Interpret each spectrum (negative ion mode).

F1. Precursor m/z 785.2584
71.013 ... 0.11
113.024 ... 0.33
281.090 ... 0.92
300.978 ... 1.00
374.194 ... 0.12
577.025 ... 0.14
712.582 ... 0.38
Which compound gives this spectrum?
No confident formula. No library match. Retention 1.4 min. CE 40.

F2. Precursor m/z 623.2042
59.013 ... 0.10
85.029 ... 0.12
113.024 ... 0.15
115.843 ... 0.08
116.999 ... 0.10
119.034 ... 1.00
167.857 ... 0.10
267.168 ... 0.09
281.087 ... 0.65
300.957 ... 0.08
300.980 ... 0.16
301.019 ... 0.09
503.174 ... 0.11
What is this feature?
Ion formula probably C22H39O20-. (p = 0.64). Retention 1.4 min. CE 40.
Annotated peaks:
  59.013 = C2H3O2-
  85.029 = C4H5O2-
  113.024 = C5H5O3-
  119.034 = C4H7O4-
  301.019 = C11H9O10-
Structure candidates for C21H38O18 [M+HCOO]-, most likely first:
  CC1(O)OC(C(O)CO)C(O)C(OC2OC(CO)C(O)C(O)C2O)C1OC1OC(C(O)CO)C(O)C(O)C1O 35%
  other 65%

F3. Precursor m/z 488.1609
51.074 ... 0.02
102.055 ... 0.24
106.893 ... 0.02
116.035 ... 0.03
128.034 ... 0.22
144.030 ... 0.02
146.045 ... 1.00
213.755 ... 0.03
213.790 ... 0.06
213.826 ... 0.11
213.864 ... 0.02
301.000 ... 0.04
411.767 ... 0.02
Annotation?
No confident formula. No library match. Retention 1.4 min. CE 40.

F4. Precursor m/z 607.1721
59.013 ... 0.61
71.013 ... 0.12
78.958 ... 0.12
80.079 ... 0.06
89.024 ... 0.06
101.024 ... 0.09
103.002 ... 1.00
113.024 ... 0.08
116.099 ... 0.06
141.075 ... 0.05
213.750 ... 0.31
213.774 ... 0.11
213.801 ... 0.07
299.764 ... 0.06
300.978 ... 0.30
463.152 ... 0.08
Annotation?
Ion formula probably C21H35O20-. Another ion of the same compound would help confirm this. (p = 0.76). Retention 1.4 min. CE 40.
Annotated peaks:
  59.013 = C2H3O2-
  71.013 = C3H3O2-
  89.024 = C3H5O3-
  101.024 = C4H5O3-
  103.002 = C3H3O4-
  113.024 = C5H5O3-

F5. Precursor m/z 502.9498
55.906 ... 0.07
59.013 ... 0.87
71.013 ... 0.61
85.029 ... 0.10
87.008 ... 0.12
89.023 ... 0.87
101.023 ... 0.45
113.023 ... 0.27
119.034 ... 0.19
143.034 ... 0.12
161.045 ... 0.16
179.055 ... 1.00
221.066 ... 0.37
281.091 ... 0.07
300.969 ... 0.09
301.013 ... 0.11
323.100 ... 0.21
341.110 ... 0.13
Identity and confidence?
No confident formula. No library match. The spectrum may be mixed. Retention 1.4 min. CE 40.

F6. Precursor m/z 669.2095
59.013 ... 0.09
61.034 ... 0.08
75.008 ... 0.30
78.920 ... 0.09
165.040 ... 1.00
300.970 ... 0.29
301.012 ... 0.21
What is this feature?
No confident formula. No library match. Retention 1.4 min. CE 40.

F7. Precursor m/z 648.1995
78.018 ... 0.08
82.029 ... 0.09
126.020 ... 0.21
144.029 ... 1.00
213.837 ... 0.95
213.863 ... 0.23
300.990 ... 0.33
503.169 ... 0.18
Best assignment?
No confident formula. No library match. Retention 1.4 min. CE 40.

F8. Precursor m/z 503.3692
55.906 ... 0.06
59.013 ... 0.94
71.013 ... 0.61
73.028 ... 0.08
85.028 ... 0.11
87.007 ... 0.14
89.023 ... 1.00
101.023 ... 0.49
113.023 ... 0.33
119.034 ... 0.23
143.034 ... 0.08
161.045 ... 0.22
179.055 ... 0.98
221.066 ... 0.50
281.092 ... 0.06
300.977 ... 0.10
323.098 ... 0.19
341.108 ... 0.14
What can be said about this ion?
No confident formula. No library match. The spectrum may be mixed. Retention 1.4 min. CE 40.

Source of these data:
Source: Triticum aestivum
MS platform: Thermo Q Exactive HF-X Orbitrap
This injection: strain: Zhengmai 7698; method: negative polarity, C18; material: grain; extract: 80% methanol; sample source: wheat grains; cultivar: ZM7698
Dataset: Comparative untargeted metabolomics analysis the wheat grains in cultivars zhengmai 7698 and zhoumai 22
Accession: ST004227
